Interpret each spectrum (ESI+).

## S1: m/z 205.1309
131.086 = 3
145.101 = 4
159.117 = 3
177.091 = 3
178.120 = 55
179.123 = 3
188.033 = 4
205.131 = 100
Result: Best ion formula, uncertain: C10H18N2NaO+. (p = 0.85). It comes off at 213 s.
Peak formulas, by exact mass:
205.131 C10H18N2NaO+ (precursor)
178.120 C9H17NNaO+ (loss of HCN)
131.086 C10H11+ (loss of H7N2NaO)

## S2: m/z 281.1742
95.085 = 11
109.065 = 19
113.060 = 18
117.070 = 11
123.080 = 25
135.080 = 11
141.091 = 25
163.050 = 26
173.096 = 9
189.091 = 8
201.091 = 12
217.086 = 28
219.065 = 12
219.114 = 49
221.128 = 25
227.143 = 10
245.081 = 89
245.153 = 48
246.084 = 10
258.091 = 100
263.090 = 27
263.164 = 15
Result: Best ion formula, uncertain: C16H25O4+. Some main peaks are unassigned, so the spectrum may be mixed. It comes off at 213 s.

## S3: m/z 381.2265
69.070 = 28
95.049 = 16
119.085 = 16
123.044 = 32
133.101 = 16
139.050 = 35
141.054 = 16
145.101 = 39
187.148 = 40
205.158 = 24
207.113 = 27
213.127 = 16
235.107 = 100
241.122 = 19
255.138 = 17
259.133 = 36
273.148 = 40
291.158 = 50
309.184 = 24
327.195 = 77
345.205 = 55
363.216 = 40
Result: Likely formula C21H32O6 ([M+H]+, ion C21H33O6+). Class: Prenol lipids. (p = 0.85). It comes off at 213 s.
Peak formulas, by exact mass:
363.216 C21H31O5+ (loss of H2O)
345.205 C21H29O4+ (loss of 2 H2O)
327.195 C21H27O3+ (loss of 3 H2O)
309.184 C21H25O2+ (loss of H8O4)
291.158 C17H23O4+ (loss of C4H10O2)
205.158 C14H21O+
187.148 C14H19+
145.101 C11H13+
141.054 C7H9O3+
133.101 C10H13+
123.044 C7H7O2+
119.085 C9H11+
95.049 C6H7O+
69.070 C5H9+

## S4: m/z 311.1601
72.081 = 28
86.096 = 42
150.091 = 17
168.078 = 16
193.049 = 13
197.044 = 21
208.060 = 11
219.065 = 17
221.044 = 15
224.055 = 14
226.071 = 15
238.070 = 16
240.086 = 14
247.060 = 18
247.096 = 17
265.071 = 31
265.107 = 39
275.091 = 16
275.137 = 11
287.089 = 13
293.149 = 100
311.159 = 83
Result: Mass differences fit H2O to 293.149. Ranked ion formulas (unconfirmed): C15H23N2O5+ 0.75. Top candidate: [M+H]+ of C15H22N2O5. If C15H23N2O5+: main product ions: 293.149 C15H21N2O4+, 265.107 C14H17O5+, 247.096 C14H15O4+, 240.086 C11H14NO5+, 238.070 C11H12NO5+, 226.071 C10H12NO5+, 224.055 C10H10NO5+, 219.065 C12H11O4+, 208.060 C10H10NO4+, 197.044 C9H9O5+, 193.049 C10H9O4+, 150.091 C9H12NO+, 86.096 C5H12N+, 72.081 C4H10N+. It comes off at 214 s.

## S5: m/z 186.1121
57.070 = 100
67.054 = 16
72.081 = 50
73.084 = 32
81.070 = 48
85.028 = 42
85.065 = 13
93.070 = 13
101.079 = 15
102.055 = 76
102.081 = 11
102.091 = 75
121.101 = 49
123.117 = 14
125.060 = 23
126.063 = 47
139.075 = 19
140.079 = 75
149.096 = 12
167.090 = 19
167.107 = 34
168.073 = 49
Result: Likely formula C9H15NO3 ([M+H]+, ion C9H16NO3+). (p = 0.78). It comes off at 214 s.
Peak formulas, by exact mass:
139.075 C8H11O2+ (loss of CH5NO)
125.060 C7H9O2+ (loss of C2H7NO)
102.091 C5H12NO+ (loss of C4H4O2)
102.055 C4H8NO2+ (loss of C5H8O)
93.070 C7H9+ (loss of C2H7NO3)
85.065 C5H9O+
85.028 C4H5O2+
81.070 C6H9+
72.081 C4H10N+
67.054 C5H7+
57.070 C4H9+

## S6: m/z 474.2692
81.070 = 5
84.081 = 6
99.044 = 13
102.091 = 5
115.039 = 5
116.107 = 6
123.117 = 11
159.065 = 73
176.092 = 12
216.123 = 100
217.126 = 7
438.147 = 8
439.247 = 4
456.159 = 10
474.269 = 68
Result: Likely formula C23H39NO9 ([M+H]+, ion C23H40NO9+). This scan alone may not settle the call. (p = 0.76). It comes off at 214 s.
Peak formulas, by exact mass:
474.269 C23H40NO9+ (precursor)
216.123 C10H18NO4+
176.092 C7H14NO4+
159.065 C7H11O4+
123.117 C9H15+
116.107 C6H14NO+
115.039 C5H7O3+
102.091 C5H12NO+
99.044 C5H7O2+
84.081 C5H10N+
81.070 C6H9+
Candidates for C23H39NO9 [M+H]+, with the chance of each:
16% COC(=O)CCC(=O)OCCOCCN1C(C)(C)CC(OC(=O)CCC(=O)OC)CC1(C)C (in silico)
84% not listed

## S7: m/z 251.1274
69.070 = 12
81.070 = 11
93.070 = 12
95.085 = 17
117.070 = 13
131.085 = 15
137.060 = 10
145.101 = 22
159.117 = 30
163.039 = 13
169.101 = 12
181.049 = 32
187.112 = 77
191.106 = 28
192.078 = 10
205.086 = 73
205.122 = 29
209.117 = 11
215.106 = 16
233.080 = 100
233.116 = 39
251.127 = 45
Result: Likely formula C14H18O4 ([M+H]+, ion C14H19O4+). (p = 0.93). It comes off at 216 s.
Peak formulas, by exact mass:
251.127 C14H19O4+ (precursor)
233.116 C14H17O3+ (loss of H2O)
215.106 C14H15O2+ (loss of 2 H2O)
209.117 C12H17O3+ (loss of C2H2O)
205.122 C13H17O2+ (loss of CH2O2)
205.086 C12H13O3+ (loss of C2H6O)
192.078 C11H12O3+•
191.106 C12H15O2+ (loss of C2H4O2)
187.112 C13H15O+ (loss of CH2O2 + H2O)
181.049 C9H9O4+ (loss of C5H10)
169.101 C13H13+ (loss of CH6O4)
163.039 C9H7O3+ (loss of C5H12O)
159.117 C12H15+ (loss of C2H4O4)
145.101 C11H13+
137.060 C8H9O2+
131.085 C10H11+
117.070 C9H9+
95.085 C7H11+
93.070 C7H9+
81.070 C6H9+
69.070 C5H9+

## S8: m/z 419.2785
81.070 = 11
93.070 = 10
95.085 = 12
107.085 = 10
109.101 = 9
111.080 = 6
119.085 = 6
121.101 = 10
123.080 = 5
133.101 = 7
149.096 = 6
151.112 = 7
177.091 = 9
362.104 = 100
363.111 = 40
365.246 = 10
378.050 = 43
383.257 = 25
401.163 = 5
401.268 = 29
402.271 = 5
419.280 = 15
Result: Ion formula C25H39O5+; adduct and structure open. It comes off at 216 s.

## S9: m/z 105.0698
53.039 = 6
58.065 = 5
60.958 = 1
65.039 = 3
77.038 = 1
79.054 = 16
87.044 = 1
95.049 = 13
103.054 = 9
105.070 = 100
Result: Ion formula C8H9+; adduct and structure open. It comes off at 218 s.

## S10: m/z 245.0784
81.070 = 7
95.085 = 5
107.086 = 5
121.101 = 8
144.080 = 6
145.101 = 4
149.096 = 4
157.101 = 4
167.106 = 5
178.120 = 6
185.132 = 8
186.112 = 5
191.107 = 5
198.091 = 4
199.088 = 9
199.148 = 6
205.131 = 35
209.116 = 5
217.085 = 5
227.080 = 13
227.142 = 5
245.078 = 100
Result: Best ion formula, uncertain: C12H14NaO4+. This scan alone may not settle the call. It comes off at 219 s.

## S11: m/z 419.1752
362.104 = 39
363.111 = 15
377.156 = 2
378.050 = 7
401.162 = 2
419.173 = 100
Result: Ranked ion formulas (unconfirmed): C28H23N2O2+ 0.29. It comes off at 219 s.

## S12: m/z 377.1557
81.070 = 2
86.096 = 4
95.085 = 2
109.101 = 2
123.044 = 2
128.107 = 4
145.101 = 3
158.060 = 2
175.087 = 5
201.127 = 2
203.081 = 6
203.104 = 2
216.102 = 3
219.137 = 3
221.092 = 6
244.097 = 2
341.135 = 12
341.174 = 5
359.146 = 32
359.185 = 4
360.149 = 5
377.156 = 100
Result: Mass differences fit H2O to 359.146, 2 H2O to 341.135. Fragments with one fitting formula: 145.101 C11H13+, 128.107 C7H14NO+, 123.044 C7H7O2+, 109.101 C8H13+, 95.085 C7H11+, 86.096 C5H12N+, 81.070 C6H9+. It comes off at 219 s.

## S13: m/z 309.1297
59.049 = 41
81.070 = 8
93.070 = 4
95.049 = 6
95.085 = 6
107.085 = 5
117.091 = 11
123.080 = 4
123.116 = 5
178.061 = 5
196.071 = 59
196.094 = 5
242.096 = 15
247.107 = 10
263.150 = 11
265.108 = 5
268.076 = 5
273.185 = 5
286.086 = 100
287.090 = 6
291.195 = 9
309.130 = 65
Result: Best ion formula, uncertain: C14H22NaO6+. The call may need more than this one scan. It comes off at 220 s.

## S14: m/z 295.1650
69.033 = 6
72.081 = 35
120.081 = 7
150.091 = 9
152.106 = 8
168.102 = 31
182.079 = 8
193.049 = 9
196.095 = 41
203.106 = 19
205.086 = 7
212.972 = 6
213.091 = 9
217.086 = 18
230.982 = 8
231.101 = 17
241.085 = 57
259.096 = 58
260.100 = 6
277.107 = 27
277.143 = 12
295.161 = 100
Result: Fragments with one fitting formula: 152.106 C9H14NO+, 150.091 C9H12NO+, 120.081 C8H10N+, 72.081 C4H10N+, 69.033 C4H5O+. It comes off at 221 s.

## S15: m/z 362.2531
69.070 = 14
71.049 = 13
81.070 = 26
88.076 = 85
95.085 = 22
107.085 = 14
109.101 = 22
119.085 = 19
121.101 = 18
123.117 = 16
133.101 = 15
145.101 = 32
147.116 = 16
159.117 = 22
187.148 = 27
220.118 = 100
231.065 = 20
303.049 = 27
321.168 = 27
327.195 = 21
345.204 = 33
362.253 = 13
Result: Likely formula C18H35NO6 ([M+H]+, ion C18H36NO6+). (p = 0.74). It comes off at 221 s.
Peak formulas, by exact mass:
362.253 C18H36NO6+ (precursor)
220.118 C9H18NO5+
187.148 C14H19+
159.117 C12H15+
147.116 C11H15+
145.101 C11H13+
133.101 C10H13+
123.117 C9H15+
119.085 C9H11+
109.101 C8H13+
107.085 C8H11+
95.085 C7H11+
88.076 C4H10NO+
81.070 C6H9+
71.049 C4H7O+
69.070 C5H9+

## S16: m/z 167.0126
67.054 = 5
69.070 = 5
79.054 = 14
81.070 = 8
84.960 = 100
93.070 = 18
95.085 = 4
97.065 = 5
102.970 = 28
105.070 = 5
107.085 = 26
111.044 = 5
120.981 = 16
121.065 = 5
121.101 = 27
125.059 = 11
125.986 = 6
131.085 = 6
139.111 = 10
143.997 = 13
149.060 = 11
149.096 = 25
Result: Likely inorganic or metal-containing ion. This scan alone may not settle the call. (p = 0.78). It comes off at 221 s.

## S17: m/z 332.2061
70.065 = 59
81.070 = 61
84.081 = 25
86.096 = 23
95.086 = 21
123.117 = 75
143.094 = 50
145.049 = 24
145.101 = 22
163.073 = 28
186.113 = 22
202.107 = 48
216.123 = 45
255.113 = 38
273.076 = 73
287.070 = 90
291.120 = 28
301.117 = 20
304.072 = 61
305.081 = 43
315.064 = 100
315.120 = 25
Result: Best ion formula, uncertain: C16H30NO6+. This scan alone may not settle the call. (p = 0.82). It comes off at 222 s.
Peak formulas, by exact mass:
216.123 C10H18NO4+
202.107 C9H16NO4+
186.113 C9H16NO3+
145.101 C11H13+
145.049 C6H9O4+
123.117 C9H15+
95.086 C7H11+
81.070 C6H9+

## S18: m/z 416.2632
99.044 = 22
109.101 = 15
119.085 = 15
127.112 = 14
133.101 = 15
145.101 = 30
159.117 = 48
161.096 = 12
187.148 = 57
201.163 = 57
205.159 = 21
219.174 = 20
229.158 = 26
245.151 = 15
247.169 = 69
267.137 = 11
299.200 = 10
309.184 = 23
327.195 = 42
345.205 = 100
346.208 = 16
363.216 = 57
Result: Likely formula C21H34O7 ([M+NH4]+, ion C21H38NO7+). (p = 0.89). It comes off at 223 s.
Peak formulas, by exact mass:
363.216 C21H31O5+ (loss of 2 H2O + NH3)
345.205 C21H29O4+ (loss of H9NO3)
327.195 C21H27O3+ (loss of H11NO4)
299.200 C20H27O2+
219.174 C15H23O+
205.159 C14H21O+
201.163 C15H21+
187.148 C14H19+
161.096 C11H13O+
159.117 C12H15+
145.101 C11H13+
133.101 C10H13+
127.112 C8H15O+
119.085 C9H11+
109.101 C8H13+
99.044 C5H7O2+

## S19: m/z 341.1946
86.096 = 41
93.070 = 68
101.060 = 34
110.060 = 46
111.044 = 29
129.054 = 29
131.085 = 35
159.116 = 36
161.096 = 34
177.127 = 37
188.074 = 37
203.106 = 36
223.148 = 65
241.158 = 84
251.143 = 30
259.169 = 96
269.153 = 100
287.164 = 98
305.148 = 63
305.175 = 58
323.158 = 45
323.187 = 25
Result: Mass differences fit 3 H2O to 287.164. Fragments with one fitting formula: 159.116 C12H15+, 131.085 C10H11+, 129.054 C6H9O3+, 111.044 C6H7O2+, 110.060 C6H8NO+, 101.060 C5H9O2+, 93.070 C7H9+, 86.096 C5H12N+. Commonly read as 86.096 (leucine or isoleucine immonium), though other structures fit. It comes off at 224 s.

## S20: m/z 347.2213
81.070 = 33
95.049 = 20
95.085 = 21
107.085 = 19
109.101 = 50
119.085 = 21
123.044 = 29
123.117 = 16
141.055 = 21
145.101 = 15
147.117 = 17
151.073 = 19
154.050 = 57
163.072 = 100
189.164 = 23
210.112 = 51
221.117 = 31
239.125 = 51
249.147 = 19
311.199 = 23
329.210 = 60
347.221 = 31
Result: Best ion formula, uncertain: C21H31O4+. (p = 0.83). It comes off at 225 s.
Peak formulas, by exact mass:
347.221 C21H31O4+ (precursor)
329.210 C21H29O3+ (loss of H2O)
311.199 C21H27O2+ (loss of 2 H2O)
249.147 C15H21O3+ (loss of C6H10O)
221.117 C13H17O3+
189.164 C14H21+
147.117 C11H15+
145.101 C11H13+
141.055 C7H9O3+
123.117 C9H15+
123.044 C7H7O2+
119.085 C9H11+
109.101 C8H13+
107.085 C8H11+
95.085 C7H11+
95.049 C6H7O+
81.070 C6H9+

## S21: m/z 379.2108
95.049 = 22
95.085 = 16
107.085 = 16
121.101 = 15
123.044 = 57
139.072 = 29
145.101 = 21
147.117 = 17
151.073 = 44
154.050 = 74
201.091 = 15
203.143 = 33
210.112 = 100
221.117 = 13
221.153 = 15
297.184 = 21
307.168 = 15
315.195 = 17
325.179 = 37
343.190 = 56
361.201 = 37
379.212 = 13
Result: Likely formula C21H30O6 ([M+H]+, ion C21H31O6+). (p = 0.80). It comes off at 225 s.
Peak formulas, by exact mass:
379.212 C21H31O6+ (precursor)
361.201 C21H29O5+ (loss of H2O)
343.190 C21H27O4+ (loss of 2 H2O)
325.179 C21H25O3+ (loss of 3 H2O)
315.195 C20H27O3+ (loss of CH2O2 + H2O)
307.168 C21H23O2+ (loss of H8O4)
297.184 C20H25O2+ (loss of CH6O4)
221.153 C14H21O2+
221.117 C13H17O3+
203.143 C14H19O+
201.091 C13H13O2+
147.117 C11H15+
145.101 C11H13+
123.044 C7H7O2+
107.085 C8H11+
95.085 C7H11+
95.049 C6H7O+

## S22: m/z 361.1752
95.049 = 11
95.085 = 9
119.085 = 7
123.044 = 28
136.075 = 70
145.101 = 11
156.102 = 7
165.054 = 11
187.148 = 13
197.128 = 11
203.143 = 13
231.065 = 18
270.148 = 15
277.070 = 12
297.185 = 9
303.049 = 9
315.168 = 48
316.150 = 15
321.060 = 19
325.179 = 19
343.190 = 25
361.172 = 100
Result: Fragments with one fitting formula: 156.102 C8H14NO2+, 145.101 C11H13+, 136.075 C8H10NO+, 123.044 C7H7O2+, 119.085 C9H11+, 95.085 C7H11+, 95.049 C6H7O+. Commonly read as 136.075 (tyrosine immonium), though other structures fit. It comes off at 225 s.

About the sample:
Sample origin: Alternaria
Instrument: Q Exactive
This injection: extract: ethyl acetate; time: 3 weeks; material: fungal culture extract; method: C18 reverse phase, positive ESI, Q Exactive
Study: Chemical and Genetic Fungal Diversity
